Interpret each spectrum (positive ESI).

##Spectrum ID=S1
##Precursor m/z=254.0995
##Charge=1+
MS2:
69.0707 <7%> C5H9+
83.0861 <6%> C6H11+
87.0440 <63%> C4H7O2+
97.1015 <3%>
172.0757 <2%>
172.0967 <100%> C8H14NO3+ (C2H3NaO2 lost)
173.1001 <9%>
186.1137 <2%>
194.0826 <6%>
212.2402 <7%>
Tentatively 2-[acetyl(2-acetyloxyethyl)amino]ethyl acetate, CC(=O)OCCN(CCOC(C)=O)C(C)=O (C10H17NO5, [M+Na]+). Class: Carboxylic acids and derivatives. (p = 0.64). Eluted at 6.7 min.
Ranked candidates for C10H17NO5 [M+Na]+: 2-[acetyl(2-acetyloxyethyl)amino]ethyl acetate, CC(=O)OCCN(CCOC(C)=O)C(C)=O: 0.64; none of these: 0.36

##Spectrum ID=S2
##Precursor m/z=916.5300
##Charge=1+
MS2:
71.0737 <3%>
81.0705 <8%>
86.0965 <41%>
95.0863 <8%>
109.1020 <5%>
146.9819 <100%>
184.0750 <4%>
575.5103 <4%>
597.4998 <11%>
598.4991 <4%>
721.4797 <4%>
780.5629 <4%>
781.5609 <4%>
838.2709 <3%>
Low-mass fragments fit 95.0863 C7H11+, 86.0965 C5H12N+, 81.0705 C6H9+. Eluted at 6.9 min.

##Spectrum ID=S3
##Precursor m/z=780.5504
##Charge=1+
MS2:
57.0703 <4%>
67.0545 <4%> C5H7+
71.0857 <4%>
81.0699 <7%> C6H9+
86.0963 <41%> C5H12N+
95.0854 <7%> C7H11+
109.1010 <3%>
124.9998 <5%> C2H6O4P+
146.9817 <69%>
184.0732 <100%> C5H15NO4P+
597.4839 <12%>
598.4882 <5%>
721.4752 <4%> C41H70O8P+ (C3H9N lost)
780.5486 <3%> precursor
A weak lead: PC 36:5, C44H78NO8P, [M+H]+. (p = 0.68). Eluted at 7.2 min.

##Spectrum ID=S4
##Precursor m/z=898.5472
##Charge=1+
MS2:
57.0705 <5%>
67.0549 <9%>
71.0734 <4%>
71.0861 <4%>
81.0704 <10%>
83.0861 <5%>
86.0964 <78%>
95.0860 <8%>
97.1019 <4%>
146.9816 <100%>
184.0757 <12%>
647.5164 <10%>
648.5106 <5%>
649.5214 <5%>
Low-mass fragments fit 95.0860 C7H11+, 86.0964 C5H12N+, 83.0861 C6H11+, 81.0704 C6H9+, 67.0549 C5H7+. Eluted at 7.1 min.

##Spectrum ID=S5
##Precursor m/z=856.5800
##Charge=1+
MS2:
57.0705 <3%>
71.0862 <4%>
79.0549 <3%>
81.0706 <6%> C6H9+
86.0964 <60%> C5H12N+
91.0548 <7%> C7H7+
93.0704 <3%>
95.0861 <6%> C7H11+
105.0705 <6%> C8H9+
146.9818 <100%> C2H5NaO4P+
184.0735 <50%>
673.5157 <24%>
674.5341 <11%>
675.5391 <7%>
Likely formula C48H84NO8P ([M+Na]+, ion C48H84NNaO8P+). Class: Glycerophospholipids. (p = 0.87). Eluted at 6.6 min.

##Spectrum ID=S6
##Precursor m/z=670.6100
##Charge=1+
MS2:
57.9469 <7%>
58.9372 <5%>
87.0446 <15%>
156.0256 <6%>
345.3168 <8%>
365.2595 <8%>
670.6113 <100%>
Composition C42H81NNaO3+; not identified further. This ion alone may not settle the call. Eluted at 6.7 min.

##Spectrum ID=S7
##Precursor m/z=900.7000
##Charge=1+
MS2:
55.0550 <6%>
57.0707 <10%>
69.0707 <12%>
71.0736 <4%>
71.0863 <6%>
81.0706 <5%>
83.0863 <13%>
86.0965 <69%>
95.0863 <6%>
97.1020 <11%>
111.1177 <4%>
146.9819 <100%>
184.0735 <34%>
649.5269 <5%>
Low-mass fragments fit 97.1020 C7H13+, 95.0863 C7H11+, 86.0965 C5H12N+, 83.0863 C6H11+, 81.0706 C6H9+, 71.0863 C5H11+, 69.0707 C5H9+, 57.0707 C4H9+, 55.0550 C4H7+. Eluted at 6.5 min.

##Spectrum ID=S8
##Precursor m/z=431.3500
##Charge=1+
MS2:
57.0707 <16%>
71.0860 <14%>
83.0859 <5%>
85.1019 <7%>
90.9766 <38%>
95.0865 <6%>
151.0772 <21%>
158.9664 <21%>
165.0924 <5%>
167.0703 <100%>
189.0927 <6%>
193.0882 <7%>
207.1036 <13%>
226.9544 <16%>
Low-mass fragments fit 95.0865 C7H11+, 85.1019 C6H13+, 83.0859 C6H11+, 71.0860 C5H11+, 57.0707 C4H9+. Eluted at 7.0 min.

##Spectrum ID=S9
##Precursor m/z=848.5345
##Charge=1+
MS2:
57.0703 <4%> C4H9+
67.0545 <5%> C5H7+
71.0858 <5%> C5H11+
81.0700 <7%> C6H9+
86.0964 <53%> C5H12N+
95.0854 <9%> C7H11+
146.9818 <100%> C2H5NaO4P+
184.0734 <72%>
575.5132 <4%>
597.4847 <14%>
598.4904 <6%>
721.4749 <5%> C39H71NaO8P+
780.5514 <8%>
781.5599 <4%>
Tentative composition C45H80NNaO10P+. This ion alone may not settle the call. (p = 0.61). Eluted at 6.9 min.

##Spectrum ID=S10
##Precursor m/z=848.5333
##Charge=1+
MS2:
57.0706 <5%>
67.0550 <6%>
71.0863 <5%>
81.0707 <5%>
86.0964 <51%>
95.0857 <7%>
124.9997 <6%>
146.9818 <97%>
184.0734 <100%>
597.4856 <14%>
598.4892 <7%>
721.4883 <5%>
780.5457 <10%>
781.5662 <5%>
Low-mass fragments fit 95.0857 C7H11+, 86.0964 C5H12N+, 81.0707 C6H9+, 71.0863 C5H11+, 67.0550 C5H7+, 57.0706 C4H9+. Eluted at 6.6 min.

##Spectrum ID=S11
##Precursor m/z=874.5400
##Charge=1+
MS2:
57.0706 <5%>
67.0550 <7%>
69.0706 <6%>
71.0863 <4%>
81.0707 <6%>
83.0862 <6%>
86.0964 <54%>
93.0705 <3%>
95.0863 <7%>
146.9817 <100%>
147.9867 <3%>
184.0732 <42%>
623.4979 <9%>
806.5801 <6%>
Low-mass fragments fit 95.0863 C7H11+, 86.0964 C5H12N+, 83.0862 C6H11+, 81.0707 C6H9+, 69.0706 C5H9+, 67.0550 C5H7+, 57.0706 C4H9+. Eluted at 7.2 min.

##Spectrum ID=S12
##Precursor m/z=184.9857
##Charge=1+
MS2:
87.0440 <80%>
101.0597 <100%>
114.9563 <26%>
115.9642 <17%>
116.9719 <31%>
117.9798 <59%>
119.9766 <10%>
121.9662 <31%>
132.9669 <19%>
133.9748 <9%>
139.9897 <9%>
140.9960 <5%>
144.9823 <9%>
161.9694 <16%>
Likely inorganic or metal-containing ion. (p = 0.80). Eluted at 6.9 min.

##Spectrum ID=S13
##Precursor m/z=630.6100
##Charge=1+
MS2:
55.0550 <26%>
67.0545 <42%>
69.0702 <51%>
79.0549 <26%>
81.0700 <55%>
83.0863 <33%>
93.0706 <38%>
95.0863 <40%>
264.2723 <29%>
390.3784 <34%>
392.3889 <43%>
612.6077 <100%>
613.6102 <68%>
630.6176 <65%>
Low-mass fragments fit 95.0863 C7H11+, 93.0706 C7H9+, 83.0863 C6H11+, 81.0700 C6H9+, 79.0549 C6H7+, 69.0702 C5H9+, 67.0545 C5H7+, 55.0550 C4H7+. Eluted at 6.8 min.

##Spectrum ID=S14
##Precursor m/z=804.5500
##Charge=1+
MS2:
57.0703 <8%> C4H9+
67.0545 <5%> C5H7+
71.0858 <6%> C5H11+
81.0700 <7%> C6H9+
86.0964 <65%> C5H12N+
91.0541 <5%> C7H7+
95.0855 <9%> C7H11+
146.9818 <100%> C2H5NaO4P+
184.0733 <27%>
313.2726 <5%> C19H37O3+
621.4846 <23%>
622.4872 <11%>
623.4980 <5%>
745.4781 <5%> C41H71NaO8P+ (C3H9N lost)
Likely formula C44H80NO8P ([M+Na]+, ion C44H80NNaO8P+). Class: Glycerophospholipids. (p = 0.75). Eluted at 6.6 min.

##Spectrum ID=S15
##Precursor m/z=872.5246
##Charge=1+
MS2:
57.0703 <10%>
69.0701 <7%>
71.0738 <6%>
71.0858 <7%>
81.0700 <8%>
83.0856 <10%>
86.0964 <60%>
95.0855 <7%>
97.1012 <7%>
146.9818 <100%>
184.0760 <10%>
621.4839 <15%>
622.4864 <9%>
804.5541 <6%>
Low-mass fragments fit 97.1012 C7H13+, 95.0855 C7H11+, 86.0964 C5H12N+, 83.0856 C6H11+, 81.0700 C6H9+, 71.0858 C5H11+, 69.0701 C5H9+, 57.0703 C4H9+. Eluted at 6.6 min.

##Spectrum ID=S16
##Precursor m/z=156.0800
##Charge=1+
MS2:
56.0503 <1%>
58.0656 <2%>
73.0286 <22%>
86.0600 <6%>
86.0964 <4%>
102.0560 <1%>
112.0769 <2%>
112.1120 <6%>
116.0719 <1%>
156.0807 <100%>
Low-mass fragments fit 56.0503 C3H6N+. Eluted at 6.9 min.

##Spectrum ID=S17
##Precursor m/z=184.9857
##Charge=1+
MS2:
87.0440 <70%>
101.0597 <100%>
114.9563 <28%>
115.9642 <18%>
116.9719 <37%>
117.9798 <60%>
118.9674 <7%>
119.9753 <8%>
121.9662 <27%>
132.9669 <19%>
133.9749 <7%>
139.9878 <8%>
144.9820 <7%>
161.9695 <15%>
Likely inorganic or metal-containing ion. (p = 0.80). Eluted at 6.7 min.

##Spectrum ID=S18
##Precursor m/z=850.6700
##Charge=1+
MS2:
60.0816 <2%>
86.0964 <16%> C5H12N+
124.9998 <4%> C2H6O4P+
146.9817 <12%>
184.0733 <100%> C5H15NO4P+
185.0769 <5%>
Likely the lipid PC O-42:5 (C50H92NO7P, [M+H]+). (p = 0.89). Eluted at 7.2 min.

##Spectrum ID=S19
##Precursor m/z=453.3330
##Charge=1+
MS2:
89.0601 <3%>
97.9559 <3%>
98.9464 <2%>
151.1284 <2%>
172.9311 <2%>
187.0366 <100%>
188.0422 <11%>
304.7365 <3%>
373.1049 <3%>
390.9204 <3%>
Tentative composition C30H45O3+. A better scan would help confirm this. Much of the strong signal is not assigned to this ion. Eluted at 6.7 min.

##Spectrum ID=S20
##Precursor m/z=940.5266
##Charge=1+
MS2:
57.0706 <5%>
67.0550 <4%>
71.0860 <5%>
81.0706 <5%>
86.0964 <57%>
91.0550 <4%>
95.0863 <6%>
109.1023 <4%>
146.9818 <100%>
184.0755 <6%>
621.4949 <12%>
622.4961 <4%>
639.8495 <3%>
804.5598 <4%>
Low-mass fragments fit 95.0863 C7H11+, 86.0964 C5H12N+, 71.0860 C5H11+, 57.0706 C4H9+. Eluted at 6.6 min.

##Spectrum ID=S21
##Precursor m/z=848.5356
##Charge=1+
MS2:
57.0703 <6%> C4H9+
67.0545 <6%> C5H7+
71.0857 <7%> C5H11+
81.0698 <8%> C6H9+
86.0964 <56%> C5H12N+
95.0855 <7%> C7H11+
146.9818 <100%> C2H5NaO4P+
184.0733 <81%>
597.4841 <13%>
598.4855 <5%>
721.4709 <8%>
722.4904 <4%>
780.5481 <9%>
781.5521 <6%>
Tentative composition C45H80NNaO10P+. This ion alone may not settle the call. (p = 0.66). Eluted at 6.8 min.

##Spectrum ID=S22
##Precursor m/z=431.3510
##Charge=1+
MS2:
57.0703 <22%> C4H9+
71.0863 <16%> C5H11+
90.9765 <35%>
151.0757 <25%> C9H11O2+
158.9658 <14%>
165.0561 <13%>
165.0931 <21%>
167.0703 <100%> C9H11O3+
168.0755 <13%>
179.0716 <10%>
189.0925 <11%>
193.0880 <13%>
207.1051 <15%>
431.3511 <36%> precursor
Composition C28H47O3+; not identified further. A better scan would help confirm this. (p = 0.92). Eluted at 6.8 min.
Ranked candidates for C28H46O3 [M+H]+: CC(=CCC1=C(O)C(C)=C(C)C(=O)C1=O)CCCC(C)CCCC(C)CCCC(C)C: 0.21; CC1=C(C)C2=C(CCC(C)(CCCC(C)CCCC(C)CCCC(C)C)O2)C(=O)C1=O: 0.15; none of these: 0.64

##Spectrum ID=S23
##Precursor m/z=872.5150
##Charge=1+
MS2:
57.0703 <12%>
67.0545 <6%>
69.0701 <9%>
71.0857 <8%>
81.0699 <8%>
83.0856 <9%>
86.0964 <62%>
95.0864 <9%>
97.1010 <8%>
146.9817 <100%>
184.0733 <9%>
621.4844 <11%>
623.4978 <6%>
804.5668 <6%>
Low-mass fragments fit 97.1010 C7H13+, 95.0864 C7H11+, 86.0964 C5H12N+, 83.0856 C6H11+, 81.0699 C6H9+, 71.0857 C5H11+, 69.0701 C5H9+, 67.0545 C5H7+, 57.0703 C4H9+. Eluted at 7.1 min.

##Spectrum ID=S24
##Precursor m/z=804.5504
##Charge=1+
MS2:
57.0703 <7%> C4H9+
67.0545 <6%> C5H7+
71.0732 <4%>
71.0857 <4%> C5H11+
81.0699 <7%> C6H9+
86.0964 <57%> C5H12N+
91.0541 <5%> C7H7+
95.0854 <9%> C7H11+
146.9818 <100%> C2H5NaO4P+
184.0733 <29%>
313.2728 <5%> C19H37O3+
621.4846 <18%>
622.4879 <8%>
623.4979 <5%>
Likely formula C44H80NO8P ([M+Na]+, ion C44H80NNaO8P+). Class: Glycerophospholipids. (p = 0.75). Eluted at 6.9 min.

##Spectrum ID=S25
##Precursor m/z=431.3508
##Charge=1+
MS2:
57.0707 <22%> C4H9+
71.0865 <18%> C5H11+
85.1019 <11%> C6H13+
90.9773 <6%>
95.0863 <6%> C7H11+
151.0773 <23%>
165.0932 <18%>
167.0703 <100%> C9H11O3+
168.0755 <12%>
179.0715 <9%>
189.0930 <5%>
203.1076 <7%> C13H15O2+
207.1017 <23%> C12H15O3+
221.1199 <7%>
Likely formula C28H46O3 ([M+H]+, ion C28H47O3+). (p = 0.74). Eluted at 6.5 min.
Ranked candidates for C28H46O3 [M+H]+: CC(=CCC1=C(O)C(C)=C(C)C(=O)C1=O)CCCC(C)CCCC(C)CCCC(C)C: 0.25; CC1=C(C)C2=C(CCC(C)(CCCC(C)CCCC(C)CCCC(C)C)O2)C(=O)C1=O: 0.19; 2-hexadecyl-2,7,8-trimethyl-3,4-dihydrochromene-5,6-dione, CCCCCCCCCCCCCCCCC1(C)CCC2=C(O1)C(C)=C(C)C(=O)C2=O: 0.03; none of these: 0.53

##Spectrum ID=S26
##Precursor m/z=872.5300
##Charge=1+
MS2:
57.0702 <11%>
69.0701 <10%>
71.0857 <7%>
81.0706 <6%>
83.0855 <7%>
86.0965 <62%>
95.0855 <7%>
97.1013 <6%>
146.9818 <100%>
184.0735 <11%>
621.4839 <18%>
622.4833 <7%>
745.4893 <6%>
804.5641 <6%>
Low-mass fragments fit 97.1013 C7H13+, 95.0855 C7H11+, 86.0965 C5H12N+, 83.0855 C6H11+, 81.0706 C6H9+, 71.0857 C5H11+, 69.0701 C5H9+, 57.0702 C4H9+. Eluted at 6.4 min.

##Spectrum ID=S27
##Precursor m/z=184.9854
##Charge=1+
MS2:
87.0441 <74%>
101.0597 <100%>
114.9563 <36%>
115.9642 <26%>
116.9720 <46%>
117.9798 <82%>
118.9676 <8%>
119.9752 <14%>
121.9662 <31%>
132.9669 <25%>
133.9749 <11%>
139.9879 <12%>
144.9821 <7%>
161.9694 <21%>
Likely inorganic or metal-containing ion. (p = 0.80). Eluted at 6.5 min.

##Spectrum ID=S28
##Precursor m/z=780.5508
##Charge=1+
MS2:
57.0703 <2%>
60.0811 <2%>
67.0545 <2%>
81.0699 <4%>
86.0964 <27%> C5H12N+
95.0854 <4%>
124.9998 <4%> C2H6O4P+
146.9817 <40%>
184.0733 <100%> C5H15NO4P+
597.4844 <6%>
598.4871 <3%>
721.4769 <2%>
A weak lead: PC 36:5, C44H78NO8P, [M+H]+. (p = 0.68). Eluted at 7.0 min.

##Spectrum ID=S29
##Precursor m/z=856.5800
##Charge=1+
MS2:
57.0707 <3%>
71.0737 <4%>
71.0862 <3%>
79.0546 <4%> C6H7+
81.0706 <8%> C6H9+
86.0964 <66%> C5H12N+
87.1001 <3%>
93.0705 <4%> C7H9+
95.0861 <4%> C7H11+
146.9818 <100%> C2H5NaO4P+
184.0735 <46%>
673.5173 <16%>
674.5338 <12%>
797.5211 <4%>
A weak lead: PC 40:6, C48H84NO8P, [M+Na]+. (p = 0.51). Eluted at 6.4 min.

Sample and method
Organism: Homo sapiens
Mass spectrometer: Q Exactive
Preparation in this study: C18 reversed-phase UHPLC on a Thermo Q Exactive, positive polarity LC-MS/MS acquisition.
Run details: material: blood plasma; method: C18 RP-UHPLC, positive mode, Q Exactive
Data set: ONR HumanStudy
Repository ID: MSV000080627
